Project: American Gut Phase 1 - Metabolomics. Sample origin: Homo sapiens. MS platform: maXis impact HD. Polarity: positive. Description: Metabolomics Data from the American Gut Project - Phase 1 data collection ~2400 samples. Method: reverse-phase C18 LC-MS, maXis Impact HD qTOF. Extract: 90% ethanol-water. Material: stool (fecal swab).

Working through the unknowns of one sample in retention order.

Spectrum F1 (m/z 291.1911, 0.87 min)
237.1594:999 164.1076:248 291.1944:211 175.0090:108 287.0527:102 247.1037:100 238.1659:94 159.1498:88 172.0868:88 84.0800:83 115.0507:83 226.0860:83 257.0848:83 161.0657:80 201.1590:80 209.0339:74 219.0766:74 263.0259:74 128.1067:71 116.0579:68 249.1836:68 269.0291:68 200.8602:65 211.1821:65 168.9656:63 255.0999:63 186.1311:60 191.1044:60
Precursor loses 3 H2O to 237.1594. By mass alone: 128.1067 C7H14NO+, 84.0800 C5H10N+. Tentative formulas, best first: C13H27N2O5+ (score 0.16, explains 45%). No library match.

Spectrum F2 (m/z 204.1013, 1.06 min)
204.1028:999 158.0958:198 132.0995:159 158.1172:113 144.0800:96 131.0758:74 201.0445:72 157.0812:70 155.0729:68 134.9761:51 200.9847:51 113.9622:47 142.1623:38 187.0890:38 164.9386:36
Precursor loses CH2O2 to 158.0958, C2H4O2 to 144.0800. By mass alone: 158.0958 C11H12N+, 144.0800 C10H10N+. No confident formula. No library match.

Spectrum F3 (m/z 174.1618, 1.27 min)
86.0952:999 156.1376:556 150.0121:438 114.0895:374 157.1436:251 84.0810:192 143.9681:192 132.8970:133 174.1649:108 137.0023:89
By mass alone: 84.0810 C5H10N+. Commonly read as 84.0810 (lysine or pipecolate immonium), though other structures fit. No confident formula. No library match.

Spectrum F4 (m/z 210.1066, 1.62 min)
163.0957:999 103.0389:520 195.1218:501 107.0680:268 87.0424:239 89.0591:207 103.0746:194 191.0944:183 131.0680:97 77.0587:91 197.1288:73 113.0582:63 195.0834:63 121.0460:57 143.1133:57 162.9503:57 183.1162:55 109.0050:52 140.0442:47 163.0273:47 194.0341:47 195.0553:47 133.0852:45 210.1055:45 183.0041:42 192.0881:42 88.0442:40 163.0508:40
By mass alone: 103.0389 C4H7O3+, 77.0587 C3H9O2+. No confident formula. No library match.

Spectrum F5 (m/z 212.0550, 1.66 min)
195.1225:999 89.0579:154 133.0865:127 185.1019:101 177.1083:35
Tentative composition C9H10NO5+. The call may need more than this one scan. Some main peaks are unassigned, so the spectrum may be mixed.

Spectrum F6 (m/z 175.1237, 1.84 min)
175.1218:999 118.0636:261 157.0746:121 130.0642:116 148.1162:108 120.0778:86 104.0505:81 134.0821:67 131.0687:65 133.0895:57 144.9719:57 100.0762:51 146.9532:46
Ion formula C11H15N2+; adduct and structure open. May be an in-source fragment.

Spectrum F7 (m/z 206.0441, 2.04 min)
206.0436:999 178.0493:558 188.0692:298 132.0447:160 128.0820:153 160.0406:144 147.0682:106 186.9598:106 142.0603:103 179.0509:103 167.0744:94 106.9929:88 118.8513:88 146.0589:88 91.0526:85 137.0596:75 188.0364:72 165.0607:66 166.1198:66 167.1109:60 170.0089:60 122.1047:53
Likely formula C10H7NO4 ([M+H]+, ion C10H8NO4+).

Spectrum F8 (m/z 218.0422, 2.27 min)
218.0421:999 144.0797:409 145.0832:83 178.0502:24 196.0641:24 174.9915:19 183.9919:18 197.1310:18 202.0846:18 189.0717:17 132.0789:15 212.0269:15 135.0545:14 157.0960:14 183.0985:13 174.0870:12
Ion formula C9H9NNaO4+; adduct and structure open. This ion alone may not settle the call.

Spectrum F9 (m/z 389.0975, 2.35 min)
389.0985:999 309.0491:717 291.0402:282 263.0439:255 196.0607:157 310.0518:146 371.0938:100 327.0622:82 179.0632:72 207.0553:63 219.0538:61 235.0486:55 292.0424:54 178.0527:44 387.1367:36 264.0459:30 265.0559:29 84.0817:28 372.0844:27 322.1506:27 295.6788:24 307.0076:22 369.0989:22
Likely formula C18H16N2O8 ([M+H]+, ion C18H17N2O8+).
Peak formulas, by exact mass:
196.0607 = C9H10NO4+
207.0553 = C13H7N2O+
309.0491 = C16H9N2O5+ (loss of C2H8O3)
389.0985 = precursor

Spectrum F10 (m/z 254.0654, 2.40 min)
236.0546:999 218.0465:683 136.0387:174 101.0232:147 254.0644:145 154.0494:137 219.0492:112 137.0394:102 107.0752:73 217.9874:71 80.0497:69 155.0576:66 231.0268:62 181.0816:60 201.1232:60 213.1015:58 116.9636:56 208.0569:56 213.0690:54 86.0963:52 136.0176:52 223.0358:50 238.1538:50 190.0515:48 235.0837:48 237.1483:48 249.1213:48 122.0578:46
Likely formula C11H11NO6 ([M+H]+, ion C11H12NO6+).
Structure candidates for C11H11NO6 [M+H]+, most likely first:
4-(3-carboxypropanoylamino)-2-hydroxybenzoic acid, O=C(O)CCC(=O)Nc1ccc(C(=O)O)c(O)c1 0.07
O=C(O)CCC(=O)Nc1c(O)cccc1C(=O)O (in silico) 0.05
other 0.88
Peak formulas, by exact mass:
80.0497 = C5H6N+
101.0232 = C4H5O3+
136.0387 = C7H6NO2+
154.0494 = C7H8NO3+
236.0546 = C11H10NO5+ (loss of H2O)
254.0644 = precursor

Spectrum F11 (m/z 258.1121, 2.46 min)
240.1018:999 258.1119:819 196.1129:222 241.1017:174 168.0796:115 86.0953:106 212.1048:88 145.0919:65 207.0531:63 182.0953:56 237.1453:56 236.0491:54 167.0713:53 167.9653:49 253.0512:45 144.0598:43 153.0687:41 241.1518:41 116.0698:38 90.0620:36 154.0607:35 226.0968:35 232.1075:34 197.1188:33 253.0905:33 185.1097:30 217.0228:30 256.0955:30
Tentative composition C15H16NO3+. A better scan would help confirm this.
Peak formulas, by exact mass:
153.0687 = C12H9+
168.0796 = C12H10N+ (loss of C3H6O3)
182.0953 = C13H12N+ (loss of C2H4O3)
240.1018 = C15H14NO2+ (loss of H2O)
258.1119 = precursor

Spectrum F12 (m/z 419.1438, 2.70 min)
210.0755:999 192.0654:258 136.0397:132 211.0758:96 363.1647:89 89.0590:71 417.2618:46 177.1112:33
[2M+H]+ of C10H11NO4; best candidate, uncertain: 2-hydroxy-5-(propanoylamino)benzoic acid, CCC(=O)Nc1ccc(O)c(C(=O)O)c1. This ion alone may not settle the call.
Peak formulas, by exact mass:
89.0590 = C4H9O2+
136.0397 = C7H6NO2+
192.0654 = C10H10NO3+
210.0755 = C10H12NO4+
211.0758 = C14H11O2+

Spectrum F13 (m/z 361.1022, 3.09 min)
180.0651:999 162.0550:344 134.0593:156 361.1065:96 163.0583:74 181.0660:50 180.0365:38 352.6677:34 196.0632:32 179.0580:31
Likely formula C17H16N2O7 ([M+H]+, ion C17H17N2O7+).
Peak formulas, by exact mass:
134.0593 = C8H8NO+
162.0550 = C9H8NO2+
180.0651 = C9H10NO3+

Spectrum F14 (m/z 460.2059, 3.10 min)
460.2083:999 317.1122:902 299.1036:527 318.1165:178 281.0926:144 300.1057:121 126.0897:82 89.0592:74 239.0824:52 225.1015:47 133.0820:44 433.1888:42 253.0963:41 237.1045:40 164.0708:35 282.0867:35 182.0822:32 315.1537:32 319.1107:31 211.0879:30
Tentative composition C23H30N3O7+.
Peak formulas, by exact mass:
89.0592 = C4H9O2+
225.1015 = C14H13N2O+
253.0963 = C15H13N2O2+
281.0926 = C16H13N2O3+
317.1122 = C16H17N2O5+
460.2083 = precursor

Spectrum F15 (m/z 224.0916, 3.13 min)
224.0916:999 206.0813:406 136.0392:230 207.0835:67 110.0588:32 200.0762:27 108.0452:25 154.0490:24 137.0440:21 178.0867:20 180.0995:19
Likely formula C11H13NO4 ([M+H]+, ion C11H14NO4+). A better scan would help confirm this.
Structure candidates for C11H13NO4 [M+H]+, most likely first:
5-(butanoylamino)-2-hydroxybenzoic acid, CCCC(=O)Nc1ccc(O)c(C(=O)O)c1 0.23
other 0.77
Peak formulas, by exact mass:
110.0588 = C6H8NO+
136.0392 = C7H6NO2+ (loss of C4H8O2)
154.0490 = C7H8NO3+ (loss of C4H6O)
206.0813 = C11H12NO3+ (loss of H2O)
224.0916 = precursor

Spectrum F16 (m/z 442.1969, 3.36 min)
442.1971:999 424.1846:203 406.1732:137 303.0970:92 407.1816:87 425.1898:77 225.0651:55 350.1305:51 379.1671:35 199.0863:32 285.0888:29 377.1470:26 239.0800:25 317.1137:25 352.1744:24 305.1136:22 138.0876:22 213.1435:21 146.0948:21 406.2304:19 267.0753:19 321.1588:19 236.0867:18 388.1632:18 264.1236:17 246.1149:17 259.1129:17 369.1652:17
Tentative composition C23H28N3O6+.
Peak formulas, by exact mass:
138.0876 = C3H12N3O3+
199.0863 = C12H11N2O+
225.0651 = C13H9N2O2+
236.0867 = C7H14N3O6+
239.0800 = C14H11N2O2+
264.1236 = C14H18NO4+
267.0753 = C15H11N2O3+
285.0888 = C20H13O2+
303.0970 = C15H15N2O5+
305.1136 = C15H17N2O5+
317.1137 = C16H17N2O5+
321.1588 = C20H21N2O2+
377.1470 = C22H21N2O4+ (loss of CH7NO2)
388.1632 = C23H22N3O3+ (loss of 3 H2O)
406.1732 = C23H24N3O4+ (loss of 2 H2O)
407.1816 = C23H25N3O4+•
424.1846 = C23H26N3O5+ (loss of H2O)
442.1971 = precursor

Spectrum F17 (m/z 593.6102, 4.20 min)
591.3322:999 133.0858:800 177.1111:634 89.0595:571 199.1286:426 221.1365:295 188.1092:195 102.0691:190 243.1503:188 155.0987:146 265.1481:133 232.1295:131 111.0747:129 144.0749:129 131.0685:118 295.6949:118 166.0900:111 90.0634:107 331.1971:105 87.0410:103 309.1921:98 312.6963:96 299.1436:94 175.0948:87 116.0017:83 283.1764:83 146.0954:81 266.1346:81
By mass alone: 146.0954 C10H12N+, 133.0858 C6H13O3+, 89.0595 C4H9O2+. Commonly read as 133.0858 (polyethylene glycol unit), 89.0595 (polyethylene glycol unit), though other structures fit. No confident formula. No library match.

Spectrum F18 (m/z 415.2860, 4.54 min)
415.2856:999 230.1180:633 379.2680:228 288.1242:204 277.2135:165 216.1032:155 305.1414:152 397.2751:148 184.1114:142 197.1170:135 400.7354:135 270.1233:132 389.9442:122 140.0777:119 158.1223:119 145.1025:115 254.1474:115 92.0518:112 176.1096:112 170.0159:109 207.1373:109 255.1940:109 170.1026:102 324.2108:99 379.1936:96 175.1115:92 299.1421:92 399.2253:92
Precursor loses H2O to 397.2751. By mass alone: 170.1026 C6H12N5O+. No confident formula. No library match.

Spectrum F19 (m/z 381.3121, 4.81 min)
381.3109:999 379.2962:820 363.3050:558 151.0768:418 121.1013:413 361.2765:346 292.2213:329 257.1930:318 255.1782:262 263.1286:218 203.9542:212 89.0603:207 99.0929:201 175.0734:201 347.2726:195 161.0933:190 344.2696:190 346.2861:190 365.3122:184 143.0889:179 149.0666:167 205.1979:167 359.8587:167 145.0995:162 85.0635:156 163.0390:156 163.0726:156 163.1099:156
By mass alone: 121.1013 C9H13+, 89.0603 C4H9O2+. Commonly read as 89.0603 (polyethylene glycol unit), though other structures fit. No confident formula. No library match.
